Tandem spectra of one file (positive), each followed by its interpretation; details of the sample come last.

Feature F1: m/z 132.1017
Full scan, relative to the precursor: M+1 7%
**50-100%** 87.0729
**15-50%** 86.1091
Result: Ion formula probably C6H14NO2+. Much of the strong signal is not assigned to this ion. It comes off at 12.6 min. Energy setting: 35.

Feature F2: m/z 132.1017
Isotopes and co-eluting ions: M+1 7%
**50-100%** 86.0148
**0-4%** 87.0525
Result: Ion formula probably C6H14NO2+. Much of the strong signal is not assigned to this ion. It comes off at 12.6 min. Energy setting: 35.

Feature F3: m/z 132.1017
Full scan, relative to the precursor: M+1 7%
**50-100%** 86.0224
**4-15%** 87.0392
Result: Ion formula probably C6H14NO2+. This scan alone may not settle the call. Much of the strong signal is not assigned to this ion. It comes off at 12.6 min. Energy setting: 35.

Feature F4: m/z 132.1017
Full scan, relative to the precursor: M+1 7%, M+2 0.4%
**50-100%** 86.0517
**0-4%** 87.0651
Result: Ion formula C6H14NO2+; adduct and structure open. This scan alone may not settle the call. Much of the strong signal is not assigned to this ion. It comes off at 12.6 min. Energy setting: 35.

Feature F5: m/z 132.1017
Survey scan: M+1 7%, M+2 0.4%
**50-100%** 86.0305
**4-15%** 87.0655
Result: Ion formula probably C6H14NO2+. This scan alone may not settle the call. Much of the strong signal is not assigned to this ion. It comes off at 12.6 min. Energy setting: 35.

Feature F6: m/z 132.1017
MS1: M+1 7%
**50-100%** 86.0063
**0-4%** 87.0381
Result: Ion formula C6H14NO2+; adduct and structure open. Much of the strong signal is not assigned to this ion. It comes off at 12.6 min. Energy setting: 35.

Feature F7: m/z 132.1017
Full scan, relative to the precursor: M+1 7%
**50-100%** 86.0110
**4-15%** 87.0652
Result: Ion formula C6H14NO2+; adduct and structure open. Much of the strong signal is not assigned to this ion. It comes off at 12.6 min. Energy setting: 35.

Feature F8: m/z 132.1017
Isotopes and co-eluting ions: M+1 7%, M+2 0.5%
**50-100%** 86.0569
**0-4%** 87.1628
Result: Ion formula C6H14NO2+; adduct and structure open. This scan alone may not settle the call. Much of the strong signal is not assigned to this ion. It comes off at 12.6 min. Energy setting: 35.

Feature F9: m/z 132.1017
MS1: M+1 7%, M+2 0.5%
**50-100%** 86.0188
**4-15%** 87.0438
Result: Ion formula probably C6H14NO2+. Much of the strong signal is not assigned to this ion. It comes off at 12.6 min. Energy setting: 35.

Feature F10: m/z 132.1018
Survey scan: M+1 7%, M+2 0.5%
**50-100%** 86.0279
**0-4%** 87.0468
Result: Ion formula probably C6H14NO2+. This scan alone may not settle the call. Much of the strong signal is not assigned to this ion. It comes off at 12.7 min. Energy setting: 35.

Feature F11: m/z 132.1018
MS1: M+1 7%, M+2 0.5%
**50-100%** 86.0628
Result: Ion formula probably C6H14NO2+. Much of the strong signal is not assigned to this ion. It comes off at 12.7 min. Energy setting: 35.

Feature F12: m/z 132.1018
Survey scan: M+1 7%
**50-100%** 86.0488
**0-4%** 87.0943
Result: Ion formula probably C6H14NO2+. Much of the strong signal is not assigned to this ion. It comes off at 12.7 min. Energy setting: 35.

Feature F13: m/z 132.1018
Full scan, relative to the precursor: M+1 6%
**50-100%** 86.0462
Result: Ion formula C6H14NO2+; adduct and structure open. Much of the strong signal is not assigned to this ion. It comes off at 12.7 min. Energy setting: 35.

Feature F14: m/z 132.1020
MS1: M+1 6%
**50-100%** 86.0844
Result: Ion formula C6H14NO2+; adduct and structure open. Much of the strong signal is not assigned to this ion. It comes off at 12.8 min. Energy setting: 35.

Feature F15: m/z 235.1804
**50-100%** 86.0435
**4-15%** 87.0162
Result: Ion formula probably C14H23N2O+. Much of the strong signal is not assigned to this ion. It comes off at 12.8 min. Energy setting: 35.

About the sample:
Source given for the study: Cucurbita maxima
Instrument: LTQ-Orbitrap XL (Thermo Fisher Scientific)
Sample metadata: treatment: raw; isolate: KDRI2022_SE67_CM0001; organism: Cucurbita maxima; tissue: fruit
Title: LC-MS analysis of boiled squash
Repository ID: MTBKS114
